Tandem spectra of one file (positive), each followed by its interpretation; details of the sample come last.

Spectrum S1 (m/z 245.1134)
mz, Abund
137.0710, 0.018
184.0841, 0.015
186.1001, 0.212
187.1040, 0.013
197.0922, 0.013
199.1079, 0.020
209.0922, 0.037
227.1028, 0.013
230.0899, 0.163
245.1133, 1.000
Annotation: [M+H]+ of C10H16N2O5, probably Palythine, COC1=C(NCC(=O)O)CC(O)(CO)CC1=N. Eluted at 1.1 min.
Assigned peaks: 137.0710: C7H9N2O+ | 197.0922: C9H13N2O3+ (loss of CH4O2) | 199.1079: C9H15N2O3+ (loss of CH2O2) | 209.0922: C10H13N2O3+ (loss of 2 H2O) | 227.1028: C10H15N2O4+ (loss of H2O) | 230.0899: C9H14N2O5+• | 245.1133: C10H17N2O5+ precursor
Structure candidates for C10H16N2O5 [M+H]+, most likely first: Palythine, COC1=C(NCC(=O)O)CC(O)(CO)CC1=N 0.79 | other 0.21

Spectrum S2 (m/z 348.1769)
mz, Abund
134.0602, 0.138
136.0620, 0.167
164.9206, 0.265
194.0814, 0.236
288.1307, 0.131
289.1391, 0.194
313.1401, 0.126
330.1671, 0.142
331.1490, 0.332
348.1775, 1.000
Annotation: Best ion formula, uncertain: C14H26N3O7+. This scan alone may not settle the call. Eluted at 1.1 min.
Assigned peaks: 134.0602: C8H8NO+ | 136.0620: C4H10NO4+ | 313.1401: C14H21N2O6+ (loss of H2O + NH3) | 330.1671: C14H24N3O6+ (loss of H2O) | 348.1775: C14H26N3O7+ precursor

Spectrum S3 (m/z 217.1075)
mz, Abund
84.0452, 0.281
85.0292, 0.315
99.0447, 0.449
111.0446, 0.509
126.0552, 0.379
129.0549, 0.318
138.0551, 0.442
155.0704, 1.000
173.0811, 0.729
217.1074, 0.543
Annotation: Best ion formula, uncertain: C9H14N4NaO+. Eluted at 1.2 min.

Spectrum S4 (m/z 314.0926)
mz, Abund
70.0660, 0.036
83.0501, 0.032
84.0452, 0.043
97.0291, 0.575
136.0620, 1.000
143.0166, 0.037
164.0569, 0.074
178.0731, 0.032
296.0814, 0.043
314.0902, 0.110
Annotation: [M+H]+ of C11H15N5O4S, probably 5'-Deoxy-5'-(methylsulfinyl)adenosine, C[S+]([O-])CC1OC(n2cnc3c(N)ncnc32)C(O)C1O. Eluted at 1.2 min.
Assigned peaks: 84.0452: C4H6NO+ | 97.0291: C5H5O2+ | 164.0569: C6H6N5O+ | 296.0814: C11H14N5O3S+ (loss of H2O) | 314.0902: C11H16N5O4S+ precursor
Structure candidates for C11H15N5O4S [M+H]+, most likely first: 5'-Deoxy-5'-(methylsulfinyl)adenosine, C[S+]([O-])CC1OC(n2cnc3c(N)ncnc32)C(O)C1O 0.70 | other 0.30

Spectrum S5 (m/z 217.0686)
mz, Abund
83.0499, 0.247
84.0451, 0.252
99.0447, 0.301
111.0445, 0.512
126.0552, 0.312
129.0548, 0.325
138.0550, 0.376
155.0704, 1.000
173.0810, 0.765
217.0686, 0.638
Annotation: Best ion formula, uncertain: C7H14NaO6+. The call may need more than this one scan. Eluted at 1.2 min.

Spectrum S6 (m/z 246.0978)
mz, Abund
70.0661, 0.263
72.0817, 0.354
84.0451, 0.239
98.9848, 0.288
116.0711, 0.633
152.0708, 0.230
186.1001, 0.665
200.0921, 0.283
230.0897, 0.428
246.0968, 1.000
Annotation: The ion is C10H16NO6+. Eluted at 1.2 min.
Assigned peaks: 70.0661: C4H8N+ | 72.0817: C4H10N+ | 84.0451: C4H6NO+ | 116.0711: C5H10NO2+ | 152.0708: C8H10NO2+ (loss of C2H6O4) | 200.0921: C9H14NO4+ (loss of CH2O2) | 246.0968: C10H16NO6+ precursor

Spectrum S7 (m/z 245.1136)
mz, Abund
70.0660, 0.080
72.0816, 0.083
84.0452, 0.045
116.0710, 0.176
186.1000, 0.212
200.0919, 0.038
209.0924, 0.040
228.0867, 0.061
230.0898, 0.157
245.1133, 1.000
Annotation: [M+H]+ of C10H16N2O5; a weak lead is palythine, COC1C(=N)CC(O)(CO)CC1=NCC(=O)O or something close to it. Class: Carboxylic acids and derivatives. Eluted at 1.2 min.
Assigned peaks: 70.0660: C4H8N+ | 72.0816: C4H10N+ | 84.0452: C4H6NO+ | 116.0710: C5H10NO2+ | 200.0919: C9H14NO4+ (loss of CH3NO) | 209.0924: C10H13N2O3+ (loss of 2 H2O) | 228.0867: C10H14NO5+ (loss of NH3) | 230.0898: C9H14N2O5+• | 245.1133: C10H17N2O5+ precursor
Structure candidates for C10H16N2O5 [M+H]+, most likely first: palythine, COC1C(=N)CC(O)(CO)CC1=NCC(=O)O 0.41 | other 0.59

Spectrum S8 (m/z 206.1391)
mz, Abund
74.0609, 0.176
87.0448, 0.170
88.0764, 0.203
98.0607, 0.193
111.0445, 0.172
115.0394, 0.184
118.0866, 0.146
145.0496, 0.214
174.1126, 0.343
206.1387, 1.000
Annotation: Likely formula C9H19NO4 ([M+H]+, ion C9H20NO4+). Eluted at 1.2 min.
Assigned peaks: 74.0609: C3H8NO+ | 87.0448: C4H7O2+ | 88.0764: C4H10NO+ | 98.0607: C5H8NO+ | 111.0445: C6H7O2+ (loss of C3H13NO2) | 118.0866: C5H12NO2+ (loss of C4H8O2) | 174.1126: C8H16NO3+ (loss of CH4O) | 206.1387: C9H20NO4+ precursor

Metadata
Source given for the study: environmental samples
Sample: method: laboratory 12; extract: PPL solid-phase extraction; material: algae extract 45% in marine DOM
Dataset: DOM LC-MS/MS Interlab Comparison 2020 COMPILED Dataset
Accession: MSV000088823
